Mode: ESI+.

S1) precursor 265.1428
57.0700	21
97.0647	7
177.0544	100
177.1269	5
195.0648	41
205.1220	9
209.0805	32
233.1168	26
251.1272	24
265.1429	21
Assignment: Ion C15H21O4+, likely [M+H]+ of C15H20O4; structure open. Observed at 10.6 min.
Candidates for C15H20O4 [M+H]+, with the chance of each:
- COC(=O)c1c(O)c(C)c(C)c2c1CCC(C)(C)O2, p=16%
- none of these, p=84%
Peaks:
- 57.0700: C4H9+
- 97.0647: C6H9O+
- 177.0544: C10H9O3+ loss of C5H12O
- 177.1269: C12H17O+ loss of C3H4O3
- 195.0648: C10H11O4+ loss of C5H10
- 205.1220: C13H17O2+ loss of C2H4O2
- 209.0805: C11H13O4+ loss of C4H8
- 233.1168: C14H17O3+ loss of CH4O
- 251.1272: C14H19O4+ loss of CH2
- 265.1429: precursor

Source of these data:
Organism: Bacteroides thetaiotaomicron
Genotype: wild type
Method: positive mode, data-dependent MS2
Strain: VPI-5482
Treatment: alkyne palmitic acid
Title: Labeled B. thetaiotaomicron sphingolipids and host systems
